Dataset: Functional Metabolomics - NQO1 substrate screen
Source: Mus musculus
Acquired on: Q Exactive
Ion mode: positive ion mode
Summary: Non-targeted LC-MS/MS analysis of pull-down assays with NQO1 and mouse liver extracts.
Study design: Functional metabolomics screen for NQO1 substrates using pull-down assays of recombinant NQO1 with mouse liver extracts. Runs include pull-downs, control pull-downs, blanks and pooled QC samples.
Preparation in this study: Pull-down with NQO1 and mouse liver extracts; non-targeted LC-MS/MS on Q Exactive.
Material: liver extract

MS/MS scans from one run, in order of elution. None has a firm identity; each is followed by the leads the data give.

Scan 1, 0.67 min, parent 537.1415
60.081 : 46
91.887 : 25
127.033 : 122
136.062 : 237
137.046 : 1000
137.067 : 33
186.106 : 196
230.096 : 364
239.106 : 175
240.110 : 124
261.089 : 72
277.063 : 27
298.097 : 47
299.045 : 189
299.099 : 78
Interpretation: No formula scored well. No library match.

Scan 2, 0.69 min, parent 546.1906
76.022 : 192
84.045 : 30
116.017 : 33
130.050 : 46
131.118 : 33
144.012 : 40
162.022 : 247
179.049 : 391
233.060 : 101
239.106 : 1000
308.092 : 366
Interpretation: Formula candidates: C26H32N3O8S+ 0.13. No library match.

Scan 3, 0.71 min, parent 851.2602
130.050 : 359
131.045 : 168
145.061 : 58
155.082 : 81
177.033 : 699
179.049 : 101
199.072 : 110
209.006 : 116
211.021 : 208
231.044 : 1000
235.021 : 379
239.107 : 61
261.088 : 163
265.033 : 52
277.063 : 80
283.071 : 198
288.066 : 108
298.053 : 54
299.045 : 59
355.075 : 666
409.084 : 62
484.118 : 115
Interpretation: No formula scored well. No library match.

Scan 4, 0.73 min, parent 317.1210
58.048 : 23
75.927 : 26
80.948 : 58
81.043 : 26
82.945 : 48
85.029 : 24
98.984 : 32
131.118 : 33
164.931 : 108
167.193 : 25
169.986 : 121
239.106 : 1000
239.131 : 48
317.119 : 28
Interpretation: Formula candidates: C18H21O3S+ 0.17. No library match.

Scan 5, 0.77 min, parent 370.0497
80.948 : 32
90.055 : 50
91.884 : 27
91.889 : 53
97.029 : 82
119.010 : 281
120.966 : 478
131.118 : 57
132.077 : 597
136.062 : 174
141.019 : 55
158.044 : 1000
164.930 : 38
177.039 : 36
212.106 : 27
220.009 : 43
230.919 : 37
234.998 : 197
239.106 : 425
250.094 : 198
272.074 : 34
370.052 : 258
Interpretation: No formula scored well. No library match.

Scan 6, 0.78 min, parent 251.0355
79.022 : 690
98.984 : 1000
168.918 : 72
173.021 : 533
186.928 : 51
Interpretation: Formula candidates: C10H12NaO4S+ 0.23. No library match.

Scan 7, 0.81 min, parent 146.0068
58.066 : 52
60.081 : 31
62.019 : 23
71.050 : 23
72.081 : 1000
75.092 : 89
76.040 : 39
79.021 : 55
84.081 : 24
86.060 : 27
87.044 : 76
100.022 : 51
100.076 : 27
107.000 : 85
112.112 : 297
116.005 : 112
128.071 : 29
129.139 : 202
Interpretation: No formula scored well. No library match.

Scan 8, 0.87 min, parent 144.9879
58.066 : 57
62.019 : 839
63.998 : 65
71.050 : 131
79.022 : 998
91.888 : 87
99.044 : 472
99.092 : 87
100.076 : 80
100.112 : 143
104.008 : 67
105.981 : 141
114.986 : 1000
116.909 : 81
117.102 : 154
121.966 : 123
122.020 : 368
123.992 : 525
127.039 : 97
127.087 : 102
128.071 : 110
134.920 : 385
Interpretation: No formula scored well. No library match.
